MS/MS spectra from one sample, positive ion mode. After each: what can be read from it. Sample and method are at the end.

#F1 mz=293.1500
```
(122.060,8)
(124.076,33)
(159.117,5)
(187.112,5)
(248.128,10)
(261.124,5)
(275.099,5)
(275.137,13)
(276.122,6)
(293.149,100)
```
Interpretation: Likely formula C15H20N2O4 ([M+H]+, ion C15H21N2O4+). tR 237 s.
Peaks: 122.060 C7H8NO+; 124.076 C7H10NO+; 159.117 C12H15+; 187.112 C13H15O+; 248.128 C14H18NO3+ (CH3NO lost); 261.124 C14H17N2O3+ (CH4O lost); 276.122 C15H18NO4+ (NH3 lost); 293.149 precursor

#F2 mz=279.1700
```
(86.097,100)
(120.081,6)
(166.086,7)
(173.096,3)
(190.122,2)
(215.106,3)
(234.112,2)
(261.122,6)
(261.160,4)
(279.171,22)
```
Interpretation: Tentatively H-Leu-Phe-OH, CC(C)CC(N)C(=O)NC(Cc1ccccc1)C(=O)O or a related isomer (C15H22N2O3, [M+H]+). Class: Carboxylic acids and derivatives. tR 238 s.
Candidates for C15H22N2O3 [M+H]+, with the chance of each: H-Leu-Phe-OH, CC(C)CC(N)C(=O)NC(Cc1ccccc1)C(=O)O 27%; H-Ile-Phe, CCC(C)C(N)C(=O)NC(Cc1ccccc1)C(=O)O 7%; not listed 66%
Peaks: 86.097 C5H12N+; 120.081 C8H10N+; 166.086 C9H12NO2+; 261.160 C15H21N2O2+ (H2O lost); 279.171 precursor

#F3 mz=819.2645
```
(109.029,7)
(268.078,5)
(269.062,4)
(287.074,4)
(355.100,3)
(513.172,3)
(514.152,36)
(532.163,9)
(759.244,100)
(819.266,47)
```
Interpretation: Precursor loses C2H4O2 to 759.244. Low-mass fragments fit 109.029 C6H5O2+. No formula scored well. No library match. tR 238 s.

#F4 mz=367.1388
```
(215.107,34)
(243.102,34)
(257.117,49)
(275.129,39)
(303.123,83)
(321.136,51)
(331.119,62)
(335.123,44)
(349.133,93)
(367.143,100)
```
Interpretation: Precursor loses 2 H2O to 331.119, CH2O2 + H2O to 303.123. No formula scored well. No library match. tR 241 s.

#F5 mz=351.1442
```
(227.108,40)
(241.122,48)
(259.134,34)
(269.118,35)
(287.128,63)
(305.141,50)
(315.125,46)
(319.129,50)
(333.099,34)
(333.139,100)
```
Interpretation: Precursor loses CH2O2 + H2O to 287.128. No formula scored well. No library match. tR 242 s.

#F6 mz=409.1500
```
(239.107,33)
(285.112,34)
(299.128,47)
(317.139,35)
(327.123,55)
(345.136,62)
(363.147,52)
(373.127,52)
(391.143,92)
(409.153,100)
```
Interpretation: No formula scored well. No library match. tR 243 s.

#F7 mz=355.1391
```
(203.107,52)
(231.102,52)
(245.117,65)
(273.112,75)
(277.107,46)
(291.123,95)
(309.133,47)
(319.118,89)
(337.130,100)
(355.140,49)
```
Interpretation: Likely formula C17H22O8 ([M+H]+, ion C17H23O8+). tR 244 s.
Peaks: 203.107 C13H15O2+; 231.102 C14H15O3+; 245.117 C15H17O3+; 273.112 C16H17O4+ (CH6O4 lost); 277.107 C15H17O5+ (C2H6O3 lost); 291.123 C16H19O5+ (CH2O2 + H2O lost); 309.133 C16H21O6+ (CH2O2 lost); 319.118 C17H19O6+ (2 H2O lost); 355.140 precursor

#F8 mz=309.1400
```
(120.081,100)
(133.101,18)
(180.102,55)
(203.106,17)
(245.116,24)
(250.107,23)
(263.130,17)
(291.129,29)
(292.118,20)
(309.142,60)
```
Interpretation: Precursor loses H2O to 291.129. Low-mass fragments fit 120.081 C8H10N+. Often a marker: 120.081 (phenylalanine immonium); isomers are possible. No formula scored well. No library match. tR 245 s.

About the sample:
Source given for the study: environmental samples
Instrument: Q Exactive
Run details: extract: PPL solid-phase extraction, methanol elution; material: seawater dissolved organic matter; latitude and longitude as deposited: 34.85 N, 121.54 W; method: C18 reverse phase, positive ESI, Q Exactive
Study: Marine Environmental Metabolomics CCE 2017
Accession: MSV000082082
